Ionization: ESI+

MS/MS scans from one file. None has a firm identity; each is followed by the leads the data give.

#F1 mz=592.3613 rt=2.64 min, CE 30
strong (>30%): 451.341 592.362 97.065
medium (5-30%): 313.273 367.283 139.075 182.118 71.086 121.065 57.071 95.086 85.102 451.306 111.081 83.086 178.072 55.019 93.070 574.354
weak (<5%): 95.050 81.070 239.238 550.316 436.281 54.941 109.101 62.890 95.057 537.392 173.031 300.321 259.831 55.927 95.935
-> Low-mass fragments fit 121.065 C8H9O+, 111.081 C7H11O+, 97.065 C6H9O+, 95.086 C7H11+, 93.070 C7H9+, 85.102 C6H13+, 83.086 C6H11+, 71.086 C5H11+.

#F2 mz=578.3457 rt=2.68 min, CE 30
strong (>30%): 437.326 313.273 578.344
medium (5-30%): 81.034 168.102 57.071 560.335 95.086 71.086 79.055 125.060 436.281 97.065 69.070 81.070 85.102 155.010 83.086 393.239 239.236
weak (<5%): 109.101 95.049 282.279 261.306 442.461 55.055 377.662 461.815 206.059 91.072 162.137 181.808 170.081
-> Composition C28H53NO9P+; not identified further.

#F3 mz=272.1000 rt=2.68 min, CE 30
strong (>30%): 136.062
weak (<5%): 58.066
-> Candidate ion formulas, none certain: C10H18N5S2+ (57% of fragment height). Top candidate: [M+H]+ of C10H17N5S2. Low-mass fragments fit 136.062 C5H6N5+.

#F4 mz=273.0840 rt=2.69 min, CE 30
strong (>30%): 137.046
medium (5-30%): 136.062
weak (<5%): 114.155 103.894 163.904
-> The ion at 137.046 would be the monomer if this is a proton-bound dimer. Low-mass fragments fit 137.046 C5H5N4O+, 136.062 C5H6N5+.

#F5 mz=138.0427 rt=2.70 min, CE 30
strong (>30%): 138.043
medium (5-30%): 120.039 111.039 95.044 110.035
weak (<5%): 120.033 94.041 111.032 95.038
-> Losses from the precursor: H2O to 120.033, HCN to 111.032, HNCO to 95.038. Low-mass fragments fit 110.035 C4H4N3O+, 94.041 C4H4N3+.

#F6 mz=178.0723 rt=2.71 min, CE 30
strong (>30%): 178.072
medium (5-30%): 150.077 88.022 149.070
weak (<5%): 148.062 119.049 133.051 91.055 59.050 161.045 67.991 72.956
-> C7H8N5O+; most likely C7H7N5O as [M+H]+. No structure assigned. Confidence 0.87.
Ranked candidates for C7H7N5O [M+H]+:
- 2-(7H-purin-6-ylamino)acetaldehyde, O=CCNc1ncnc2nc[nH]c12 (0.27)
- 2-(6-aminopurin-9-yl)acetaldehyde, Nc1ncnc2c1ncn2CC=O (0.09)
- none of these (0.64)
Assigned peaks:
- 133.051 = C6H5N4+ loss of CH3NO
- 148.062 = C6H6N5+ loss of CH2O
- 149.070 = C6H7N5+•
- 150.077 = C6H8N5+ loss of CO
- 161.045 = C7H5N4O+ loss of NH3
- 178.072 = C7H8N5O+ precursor

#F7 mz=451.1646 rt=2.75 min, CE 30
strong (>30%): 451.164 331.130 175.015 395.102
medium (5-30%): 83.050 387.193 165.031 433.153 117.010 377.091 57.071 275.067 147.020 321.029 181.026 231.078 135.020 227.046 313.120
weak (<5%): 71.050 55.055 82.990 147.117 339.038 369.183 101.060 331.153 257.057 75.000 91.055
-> Best ion formula, uncertain: C19H33O8P2+.

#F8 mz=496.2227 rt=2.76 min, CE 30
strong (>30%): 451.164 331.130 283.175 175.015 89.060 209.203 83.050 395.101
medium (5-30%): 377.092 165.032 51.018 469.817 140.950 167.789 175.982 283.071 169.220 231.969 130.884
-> Low-mass fragments fit 89.060 C4H9O2+, 83.050 C5H7O+.

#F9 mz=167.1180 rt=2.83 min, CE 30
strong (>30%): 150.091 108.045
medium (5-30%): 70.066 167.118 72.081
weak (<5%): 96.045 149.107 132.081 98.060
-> C9H15N2O+; most likely C9H14N2O as [M+H]+. No structure assigned. Confidence 0.81.
Ranked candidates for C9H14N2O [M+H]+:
- NCCCCn1cccc1C=O (in silico) (0.12)
- NCCCCN=Cc1ccco1 (in silico) (0.05)
- none of these (0.83)
Assigned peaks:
- 70.066 = C4H8N+ loss of C5H7NO
- 72.081 = C4H10N+ loss of C5H5NO
- 108.045 = C6H6NO+ loss of C3H9N
- 150.091 = C9H12NO+ loss of NH3
- 167.118 = C9H15N2O+ precursor

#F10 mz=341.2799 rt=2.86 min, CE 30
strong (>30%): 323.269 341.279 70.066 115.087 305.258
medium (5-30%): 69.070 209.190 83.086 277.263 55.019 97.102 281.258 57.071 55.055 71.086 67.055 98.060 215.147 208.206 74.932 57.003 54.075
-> Composition C19H37N2O3+; not identified further. Confidence 1.00.
Assigned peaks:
- 55.019 = C3H3O+
- 55.055 = C4H7+
- 57.071 = C4H9+
- 67.055 = C5H7+
- 69.070 = C5H9+
- 70.066 = C4H8N+
- 71.086 = C5H11+
- 83.086 = C6H11+
- 97.102 = C7H13+
- 98.060 = C5H8NO+
- 115.087 = C5H11N2O+
- 208.206 = C14H26N+
- 209.190 = C14H25O+
- 341.279 = C19H37N2O3+ precursor

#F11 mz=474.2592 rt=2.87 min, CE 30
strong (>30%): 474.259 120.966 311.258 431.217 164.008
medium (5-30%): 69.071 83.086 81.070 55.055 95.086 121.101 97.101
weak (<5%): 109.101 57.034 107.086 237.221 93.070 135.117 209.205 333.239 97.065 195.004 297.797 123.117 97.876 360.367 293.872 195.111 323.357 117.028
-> Composition C21H42NNaO7P+; not identified further. Class: Glycerophospholipids. Confidence 0.99.
Assigned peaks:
- 55.055 = C4H7+
- 57.034 = C3H5O+
- 69.071 = C5H9+
- 81.070 = C6H9+
- 83.086 = C6H11+
- 93.070 = C7H9+
- 95.086 = C7H11+
- 97.065 = C6H9O+
- 97.101 = C7H13+
- 107.086 = C8H11+
- 109.101 = C8H13+
- 121.101 = C9H13+
- 123.117 = C9H15+
- 135.117 = C10H15+
- 164.008 = C2H8NNaO4P+
- 195.004 = C3H9NaO6P+
- 237.221 = C16H29O+
- 431.217 = C19H37NaO7P+ loss of C2H5N
- 474.259 = C21H42NNaO7P+ precursor

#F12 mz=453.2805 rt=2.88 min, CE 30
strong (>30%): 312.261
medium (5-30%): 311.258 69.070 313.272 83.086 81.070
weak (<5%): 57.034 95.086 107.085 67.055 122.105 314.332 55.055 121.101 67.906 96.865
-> Composition C21H43NO7P+; not identified further. What was isolated is the M+1 isotope of that ion.

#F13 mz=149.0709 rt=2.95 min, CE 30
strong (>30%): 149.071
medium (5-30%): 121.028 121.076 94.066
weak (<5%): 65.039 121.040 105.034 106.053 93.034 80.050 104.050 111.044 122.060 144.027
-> C8H9N2O+; most likely C8H8N2O as [M+H]+. No structure assigned. Confidence 0.70.
Assigned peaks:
- 65.039 = C5H5+ loss of C3H4N2O
- 80.050 = C5H6N+ loss of C3H3NO
- 93.034 = C6H5O+ loss of C2H4N2
- 94.066 = C6H8N+ loss of C2HNO
- 104.050 = C7H6N+ loss of CH3NO
- 105.034 = C7H5O+ loss of CH4N2
- 106.053 = C6H6N2+•
- 121.040 = C6H5N2O+ loss of C2H4
- 121.076 = C7H9N2+ loss of CO
- 122.060 = C7H8NO+ loss of HCN
- 149.071 = C8H9N2O+ precursor

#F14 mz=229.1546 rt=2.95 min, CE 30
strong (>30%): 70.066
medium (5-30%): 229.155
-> C11H21N2O3+; most likely C11H20N2O3 as [M+H]+. No structure assigned. Class: Carboxylic acids and derivatives. Confidence 0.90.
Ranked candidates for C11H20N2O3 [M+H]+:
- Pro-ile, CCC(C)C(NC(=O)C1CCCN1)C(=O)O (0.23)
- none of these (0.77)
Assigned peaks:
- 70.066 = C4H8N+
- 229.155 = C11H21N2O3+ precursor

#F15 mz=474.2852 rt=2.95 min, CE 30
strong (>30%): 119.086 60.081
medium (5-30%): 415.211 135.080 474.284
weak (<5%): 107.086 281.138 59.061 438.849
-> Low-mass fragments fit 135.080 C9H11O+, 119.086 C9H11+.

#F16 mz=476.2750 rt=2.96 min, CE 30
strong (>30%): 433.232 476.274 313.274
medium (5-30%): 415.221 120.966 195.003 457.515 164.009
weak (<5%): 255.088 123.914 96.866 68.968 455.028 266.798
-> Tentatively the lipid LPE 16:0 (C21H44NO7P, [M+Na]+).
